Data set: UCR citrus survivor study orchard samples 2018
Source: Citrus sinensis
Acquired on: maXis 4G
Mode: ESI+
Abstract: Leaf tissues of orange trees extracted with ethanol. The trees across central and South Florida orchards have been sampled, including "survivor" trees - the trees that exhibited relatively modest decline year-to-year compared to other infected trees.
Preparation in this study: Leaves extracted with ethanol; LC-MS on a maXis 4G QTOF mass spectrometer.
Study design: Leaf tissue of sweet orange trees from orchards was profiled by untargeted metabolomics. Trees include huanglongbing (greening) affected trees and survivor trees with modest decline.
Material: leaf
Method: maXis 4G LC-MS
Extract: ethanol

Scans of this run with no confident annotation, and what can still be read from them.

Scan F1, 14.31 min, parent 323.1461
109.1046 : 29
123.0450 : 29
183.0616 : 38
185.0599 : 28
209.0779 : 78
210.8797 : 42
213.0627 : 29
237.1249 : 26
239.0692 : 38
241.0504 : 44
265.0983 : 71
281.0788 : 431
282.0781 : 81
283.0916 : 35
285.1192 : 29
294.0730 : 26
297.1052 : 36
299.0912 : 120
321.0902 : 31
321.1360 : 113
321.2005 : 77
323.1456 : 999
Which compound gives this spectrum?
Ion formula probably C15H24NaO6+. A better scan would help confirm this.

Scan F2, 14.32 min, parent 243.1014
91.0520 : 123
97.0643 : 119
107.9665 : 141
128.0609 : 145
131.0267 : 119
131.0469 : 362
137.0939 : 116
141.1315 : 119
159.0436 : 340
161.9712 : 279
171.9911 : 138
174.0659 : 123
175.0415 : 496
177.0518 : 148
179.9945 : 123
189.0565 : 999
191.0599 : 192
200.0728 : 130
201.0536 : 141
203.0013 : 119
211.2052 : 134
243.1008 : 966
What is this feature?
Ion formula C15H15O3+; adduct and structure open. Much of the strong signal is not assigned to this ion.

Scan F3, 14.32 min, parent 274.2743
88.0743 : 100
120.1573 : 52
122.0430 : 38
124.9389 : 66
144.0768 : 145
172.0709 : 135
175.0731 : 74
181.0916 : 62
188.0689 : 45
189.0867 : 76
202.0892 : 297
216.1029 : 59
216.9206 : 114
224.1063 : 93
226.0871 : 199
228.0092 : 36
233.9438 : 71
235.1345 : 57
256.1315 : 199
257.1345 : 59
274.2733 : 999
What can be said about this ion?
Ion formula probably C16H36NO2+. A better scan would help confirm this.

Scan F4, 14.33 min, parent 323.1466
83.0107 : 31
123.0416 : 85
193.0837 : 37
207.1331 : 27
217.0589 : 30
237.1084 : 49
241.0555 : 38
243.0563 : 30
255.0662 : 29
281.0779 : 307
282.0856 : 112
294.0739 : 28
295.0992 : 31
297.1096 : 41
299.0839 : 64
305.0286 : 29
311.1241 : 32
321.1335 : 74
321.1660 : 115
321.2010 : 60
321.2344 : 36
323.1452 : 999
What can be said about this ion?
Ion formula probably C15H24NaO6+. A better scan would help confirm this.

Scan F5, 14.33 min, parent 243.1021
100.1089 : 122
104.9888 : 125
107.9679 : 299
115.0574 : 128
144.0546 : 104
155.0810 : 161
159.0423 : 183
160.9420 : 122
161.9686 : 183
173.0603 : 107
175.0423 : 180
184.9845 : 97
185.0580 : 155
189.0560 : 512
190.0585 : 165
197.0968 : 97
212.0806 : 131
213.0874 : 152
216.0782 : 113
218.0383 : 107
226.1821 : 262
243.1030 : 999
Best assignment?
Losses from the precursor: CH2O2 to 197.0968. Formula: undetermined. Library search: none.

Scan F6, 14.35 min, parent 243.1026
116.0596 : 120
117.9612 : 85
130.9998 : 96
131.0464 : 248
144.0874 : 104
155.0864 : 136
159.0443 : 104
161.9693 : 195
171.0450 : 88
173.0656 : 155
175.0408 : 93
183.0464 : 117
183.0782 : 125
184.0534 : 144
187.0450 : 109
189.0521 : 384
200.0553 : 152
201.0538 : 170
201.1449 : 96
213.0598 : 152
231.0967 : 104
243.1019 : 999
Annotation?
Ion formula C15H15O3+; adduct and structure open. A better scan would help confirm this. Much of the strong signal is not assigned to this ion.

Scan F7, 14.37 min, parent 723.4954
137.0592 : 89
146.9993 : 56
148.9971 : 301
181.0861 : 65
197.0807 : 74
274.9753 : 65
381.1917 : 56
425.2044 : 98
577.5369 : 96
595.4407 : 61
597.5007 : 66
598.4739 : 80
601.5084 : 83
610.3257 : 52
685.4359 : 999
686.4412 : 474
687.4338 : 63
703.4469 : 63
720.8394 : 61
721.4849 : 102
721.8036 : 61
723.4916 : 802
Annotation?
Ion formula probably C41H72O8P+. A better scan would help confirm this. Much of the strong signal is not assigned to this ion.

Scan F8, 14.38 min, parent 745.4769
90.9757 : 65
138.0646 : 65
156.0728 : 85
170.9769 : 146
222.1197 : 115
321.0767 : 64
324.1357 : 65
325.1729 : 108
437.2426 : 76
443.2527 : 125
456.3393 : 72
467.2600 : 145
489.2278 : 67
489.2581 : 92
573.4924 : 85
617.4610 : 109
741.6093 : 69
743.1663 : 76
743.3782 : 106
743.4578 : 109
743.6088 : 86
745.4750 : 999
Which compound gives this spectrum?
Ion formula probably C41H71NaO8P+. Another ion of the same compound would help confirm this.

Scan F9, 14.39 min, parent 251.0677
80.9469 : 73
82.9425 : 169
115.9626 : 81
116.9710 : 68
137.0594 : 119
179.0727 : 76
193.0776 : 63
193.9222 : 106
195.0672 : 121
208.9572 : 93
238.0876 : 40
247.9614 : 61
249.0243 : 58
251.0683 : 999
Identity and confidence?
Ion formula C14H12NaO3+; adduct and structure open. Another ion of the same compound would help confirm this.

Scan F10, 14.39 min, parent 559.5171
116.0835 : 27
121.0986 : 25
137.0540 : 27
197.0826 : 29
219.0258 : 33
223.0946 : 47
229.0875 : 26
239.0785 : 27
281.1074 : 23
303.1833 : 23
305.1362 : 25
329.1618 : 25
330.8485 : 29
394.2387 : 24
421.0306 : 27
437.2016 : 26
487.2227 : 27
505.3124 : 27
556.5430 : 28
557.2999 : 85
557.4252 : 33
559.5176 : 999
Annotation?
Ion formula probably C34H68N2NaO2+. Another ion of the same compound would help confirm this.

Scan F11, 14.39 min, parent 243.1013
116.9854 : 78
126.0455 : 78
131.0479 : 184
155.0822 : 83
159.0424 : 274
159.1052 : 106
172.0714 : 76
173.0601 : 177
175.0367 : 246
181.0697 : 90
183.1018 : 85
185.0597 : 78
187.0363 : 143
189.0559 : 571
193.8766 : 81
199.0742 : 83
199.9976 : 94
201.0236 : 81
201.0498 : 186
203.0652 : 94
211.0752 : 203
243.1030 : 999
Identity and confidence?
Losses from the precursor: CH4O to 211.0752. Formula: undetermined. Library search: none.

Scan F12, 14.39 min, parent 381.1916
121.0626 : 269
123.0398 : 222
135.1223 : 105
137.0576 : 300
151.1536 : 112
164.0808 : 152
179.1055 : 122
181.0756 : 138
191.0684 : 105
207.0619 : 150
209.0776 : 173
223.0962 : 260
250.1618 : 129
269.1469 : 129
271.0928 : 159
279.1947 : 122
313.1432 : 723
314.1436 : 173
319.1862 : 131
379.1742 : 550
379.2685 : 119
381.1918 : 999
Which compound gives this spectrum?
Ion formula probably C20H29O7+. A better scan would help confirm this.

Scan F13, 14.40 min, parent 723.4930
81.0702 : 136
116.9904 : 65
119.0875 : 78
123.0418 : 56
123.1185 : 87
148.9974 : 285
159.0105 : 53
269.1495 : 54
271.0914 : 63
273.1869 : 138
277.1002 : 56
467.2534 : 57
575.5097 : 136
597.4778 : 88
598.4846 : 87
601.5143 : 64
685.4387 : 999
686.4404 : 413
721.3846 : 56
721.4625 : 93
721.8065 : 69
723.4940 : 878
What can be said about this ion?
Ion formula probably C39H73NaO8P+. Much of the strong signal is not assigned to this ion.

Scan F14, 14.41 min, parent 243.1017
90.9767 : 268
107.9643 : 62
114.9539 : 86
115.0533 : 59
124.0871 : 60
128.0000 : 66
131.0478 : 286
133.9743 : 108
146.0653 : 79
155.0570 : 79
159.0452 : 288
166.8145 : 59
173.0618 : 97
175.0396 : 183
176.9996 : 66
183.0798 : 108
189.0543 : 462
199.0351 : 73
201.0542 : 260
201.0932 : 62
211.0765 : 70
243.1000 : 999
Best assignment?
Ion formula C15H15O3+; adduct and structure open.

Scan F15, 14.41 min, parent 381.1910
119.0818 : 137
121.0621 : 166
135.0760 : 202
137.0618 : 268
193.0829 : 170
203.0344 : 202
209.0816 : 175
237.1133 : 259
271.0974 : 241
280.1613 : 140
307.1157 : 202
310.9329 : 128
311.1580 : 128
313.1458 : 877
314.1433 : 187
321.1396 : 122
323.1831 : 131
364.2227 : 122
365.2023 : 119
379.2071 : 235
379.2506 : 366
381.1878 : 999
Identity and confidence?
Ion formula probably C20H29O7+. A better scan would help confirm this. Much of the strong signal is not assigned to this ion.

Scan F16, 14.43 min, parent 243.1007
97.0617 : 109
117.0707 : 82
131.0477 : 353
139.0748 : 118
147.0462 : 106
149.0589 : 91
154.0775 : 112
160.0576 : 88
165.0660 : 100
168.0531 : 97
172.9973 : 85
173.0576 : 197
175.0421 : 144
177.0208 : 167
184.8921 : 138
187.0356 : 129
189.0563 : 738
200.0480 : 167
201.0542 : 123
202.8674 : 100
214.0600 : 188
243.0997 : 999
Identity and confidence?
Ion formula C15H15O3+; adduct and structure open. A better scan would help confirm this.

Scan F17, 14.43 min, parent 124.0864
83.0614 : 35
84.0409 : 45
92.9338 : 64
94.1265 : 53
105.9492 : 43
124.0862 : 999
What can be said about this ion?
Ion formula probably C6H10N3+. A better scan would help confirm this.

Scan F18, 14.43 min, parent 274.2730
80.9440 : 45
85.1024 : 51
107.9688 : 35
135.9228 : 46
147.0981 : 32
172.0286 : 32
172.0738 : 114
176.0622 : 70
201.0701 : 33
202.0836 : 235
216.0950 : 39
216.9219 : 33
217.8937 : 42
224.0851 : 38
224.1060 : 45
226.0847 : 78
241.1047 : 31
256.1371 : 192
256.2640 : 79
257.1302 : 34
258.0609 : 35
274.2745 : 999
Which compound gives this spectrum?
Ion formula probably C16H36NO2+. A better scan would help confirm this.

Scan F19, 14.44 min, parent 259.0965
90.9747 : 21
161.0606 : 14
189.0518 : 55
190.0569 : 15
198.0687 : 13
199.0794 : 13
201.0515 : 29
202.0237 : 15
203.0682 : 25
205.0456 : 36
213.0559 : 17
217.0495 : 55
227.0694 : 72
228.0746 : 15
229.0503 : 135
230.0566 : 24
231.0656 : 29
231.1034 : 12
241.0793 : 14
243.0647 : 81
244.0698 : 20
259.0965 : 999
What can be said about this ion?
Ion formula C15H15O4+; adduct and structure open. A better scan would help confirm this.

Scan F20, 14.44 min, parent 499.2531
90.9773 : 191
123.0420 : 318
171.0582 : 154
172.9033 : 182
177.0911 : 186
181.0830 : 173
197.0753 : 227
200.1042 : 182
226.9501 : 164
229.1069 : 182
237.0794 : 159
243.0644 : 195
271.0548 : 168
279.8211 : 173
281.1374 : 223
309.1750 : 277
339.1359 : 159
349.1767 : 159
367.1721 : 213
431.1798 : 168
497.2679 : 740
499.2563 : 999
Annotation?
Formula: undetermined. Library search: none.

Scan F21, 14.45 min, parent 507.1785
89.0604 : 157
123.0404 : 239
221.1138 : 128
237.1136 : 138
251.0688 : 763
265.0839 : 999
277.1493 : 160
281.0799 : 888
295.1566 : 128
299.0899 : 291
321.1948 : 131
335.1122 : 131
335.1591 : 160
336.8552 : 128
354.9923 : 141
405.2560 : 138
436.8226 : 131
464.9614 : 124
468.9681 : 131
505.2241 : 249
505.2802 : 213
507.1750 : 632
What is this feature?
Tentative formulas, best first: C24H31N2O8S+ (score 0.11, explains 67%). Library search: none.

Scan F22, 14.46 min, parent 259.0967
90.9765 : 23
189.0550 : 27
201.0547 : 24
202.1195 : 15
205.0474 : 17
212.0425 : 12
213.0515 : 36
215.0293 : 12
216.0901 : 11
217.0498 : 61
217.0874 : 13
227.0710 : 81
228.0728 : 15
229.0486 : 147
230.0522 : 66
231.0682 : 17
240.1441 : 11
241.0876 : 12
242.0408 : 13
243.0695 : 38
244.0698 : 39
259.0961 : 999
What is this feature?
Ion formula C15H15O4+; adduct and structure open. A better scan would help confirm this.
